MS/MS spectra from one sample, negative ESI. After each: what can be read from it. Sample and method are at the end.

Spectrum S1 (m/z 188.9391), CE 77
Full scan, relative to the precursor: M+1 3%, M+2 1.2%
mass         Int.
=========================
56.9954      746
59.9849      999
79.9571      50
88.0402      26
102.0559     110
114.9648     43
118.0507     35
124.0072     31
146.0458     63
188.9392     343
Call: No formula scored well. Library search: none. RT = 12.8 min

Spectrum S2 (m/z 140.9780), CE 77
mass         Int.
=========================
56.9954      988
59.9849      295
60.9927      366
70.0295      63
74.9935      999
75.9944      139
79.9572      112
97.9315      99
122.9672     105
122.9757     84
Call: Neutral losses: H2O to 122.9672. No formula scored well. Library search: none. RT = 12.8 min

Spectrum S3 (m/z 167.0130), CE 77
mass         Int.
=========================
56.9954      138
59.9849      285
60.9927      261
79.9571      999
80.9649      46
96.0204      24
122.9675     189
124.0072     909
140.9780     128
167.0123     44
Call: Neutral losses: HNCO to 124.0072. C3H7N2O4S-; most likely C3H8N2O4S as [M-H]-. No structure assigned. The spectrum may be mixed. RT = 12.8 min.
Ranked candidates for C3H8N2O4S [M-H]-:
- 2-(carbamoylamino)ethanesulfonic acid, NC(=O)NCCS(=O)(=O)O, p=0.46
- something else, p=0.54

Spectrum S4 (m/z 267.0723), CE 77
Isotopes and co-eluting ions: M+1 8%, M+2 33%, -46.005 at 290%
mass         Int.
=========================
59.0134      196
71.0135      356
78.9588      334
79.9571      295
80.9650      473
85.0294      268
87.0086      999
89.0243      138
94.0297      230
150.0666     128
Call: Neutral losses: C6H12O6 to 87.0086. Best ion formula, uncertain: C9H15O9-. RT = 12.9 min

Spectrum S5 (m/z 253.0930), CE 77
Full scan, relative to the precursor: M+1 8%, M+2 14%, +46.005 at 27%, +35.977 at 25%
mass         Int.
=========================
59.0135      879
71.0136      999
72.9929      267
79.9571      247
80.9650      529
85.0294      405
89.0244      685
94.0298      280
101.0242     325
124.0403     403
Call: Peaks explained: 101.0242 C4H5O3-, 89.0244 C3H5O3-, 85.0294 C4H5O2-, 72.9929 C2HO3-, 71.0136 C3H3O2-, 59.0135 C2H3O2-. C9H17O8-; most likely C9H18O8 as [M-H]-. No structure assigned. RT = 12.9 min

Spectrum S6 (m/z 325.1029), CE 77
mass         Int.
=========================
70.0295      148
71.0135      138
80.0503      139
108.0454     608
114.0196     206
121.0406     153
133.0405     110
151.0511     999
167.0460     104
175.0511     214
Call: Small ions: 114.0196 C4H4NO3-, 108.0454 C6H6NO-, 80.0503 C5H6N-, 71.0135 C3H3O2-, 70.0295 C3H4NO-. Formula candidates: C14H17N2O7- (94% of fragment height). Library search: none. The spectrum may be mixed. RT = 12.9 min

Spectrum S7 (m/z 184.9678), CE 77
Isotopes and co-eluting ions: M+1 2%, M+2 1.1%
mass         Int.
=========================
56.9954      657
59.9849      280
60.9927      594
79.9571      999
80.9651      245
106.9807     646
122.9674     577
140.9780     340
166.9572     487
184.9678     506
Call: Likely inorganic or metal-containing ion. RT = 12.9 min

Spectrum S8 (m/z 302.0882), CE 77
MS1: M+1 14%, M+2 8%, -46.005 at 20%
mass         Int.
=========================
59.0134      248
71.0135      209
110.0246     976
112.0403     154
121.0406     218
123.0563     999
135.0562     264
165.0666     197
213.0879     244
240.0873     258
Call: Small ions: 123.0563 C6H7N2O-, 112.0403 C5H6NO2-, 110.0246 C5H4NO2-, 71.0135 C3H3O2-, 59.0134 C2H3O2-. No formula scored well. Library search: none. RT = 12.9 min

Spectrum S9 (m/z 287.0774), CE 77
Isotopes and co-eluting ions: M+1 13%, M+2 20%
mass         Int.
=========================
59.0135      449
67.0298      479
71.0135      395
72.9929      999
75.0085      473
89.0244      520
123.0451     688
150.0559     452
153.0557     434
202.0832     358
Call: C12H15O8-; most likely C12H16O8 as [M-H]-. No structure assigned. RT = 12.9 min

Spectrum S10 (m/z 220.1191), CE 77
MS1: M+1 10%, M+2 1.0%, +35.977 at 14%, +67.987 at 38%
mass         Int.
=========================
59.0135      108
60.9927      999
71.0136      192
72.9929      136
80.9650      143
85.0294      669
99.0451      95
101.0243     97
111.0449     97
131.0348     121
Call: Small ions: 131.0348 C5H7O4-, 101.0243 C4H5O3-, 99.0451 C5H7O2-, 85.0294 C4H5O2-, 72.9929 C2HO3-, 71.0136 C3H3O2-, 59.0135 C2H3O2-. Formula candidates: C9H18NO5- (87% of fragment height). Top candidate: [M-H]- of C9H19NO5. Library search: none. RT = 12.9 min

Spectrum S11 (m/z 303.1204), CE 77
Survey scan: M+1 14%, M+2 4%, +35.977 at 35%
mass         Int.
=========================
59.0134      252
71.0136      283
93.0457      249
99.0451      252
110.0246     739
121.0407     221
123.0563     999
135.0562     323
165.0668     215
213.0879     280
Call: Neutral losses: C6H12O6 to 123.0563. Best ion formula, uncertain: C12H19N2O7-. This ion alone may not settle the call. RT = 12.9 min

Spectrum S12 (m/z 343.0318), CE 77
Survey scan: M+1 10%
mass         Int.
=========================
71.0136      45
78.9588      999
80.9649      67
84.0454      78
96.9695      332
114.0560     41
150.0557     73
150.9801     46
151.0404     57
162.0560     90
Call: Tentatively Thymidine 5'-monophosphate, Cc1cn(C2CC(O)C(COP(=O)(O)O)O2)c(=O)nc1O (C10H15N2O8P, [M+Na-2H]-). Class: Pyrimidine nucleotides. This ion alone may not settle the call. RT = 12.9 min

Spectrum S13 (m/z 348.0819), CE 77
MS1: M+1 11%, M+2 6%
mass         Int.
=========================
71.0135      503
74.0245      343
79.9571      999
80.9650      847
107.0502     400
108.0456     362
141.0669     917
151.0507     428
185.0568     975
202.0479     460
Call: Small ions: 141.0669 C6H9N2O2-, 108.0456 C6H6NO-, 107.0502 C7H7O-, 74.0245 C2H4NO2-, 71.0135 C3H3O2-. No formula scored well. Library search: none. RT = 12.9 min

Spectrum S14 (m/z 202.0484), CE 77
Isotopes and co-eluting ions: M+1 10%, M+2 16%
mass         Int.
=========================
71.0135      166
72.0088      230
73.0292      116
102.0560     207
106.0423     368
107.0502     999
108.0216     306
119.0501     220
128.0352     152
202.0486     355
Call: Small ions: 102.0560 C4H8NO2-, 73.0292 C3H5O2-, 72.0088 C2H2NO2-, 71.0135 C3H3O2-. Formula candidates: C4H13NO6P- (77% of fragment height). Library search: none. RT = 13.0 min

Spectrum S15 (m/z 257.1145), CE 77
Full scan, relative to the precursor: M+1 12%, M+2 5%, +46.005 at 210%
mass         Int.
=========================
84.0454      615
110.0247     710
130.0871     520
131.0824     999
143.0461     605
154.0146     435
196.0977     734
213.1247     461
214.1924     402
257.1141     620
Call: Neutral losses: CO2 to 213.1247. Best ion formula, uncertain: C11H17N2O5-. RT = 13.0 min

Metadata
Source given for the study: Mus musculus
MS platform: Thermo Q Exactive Orbitrap
Sample metadata: material: Feces; chromatography: HILIC; Merck SeQuant ZIC-pHILIC (150 x 2.1mm,5um)
Project: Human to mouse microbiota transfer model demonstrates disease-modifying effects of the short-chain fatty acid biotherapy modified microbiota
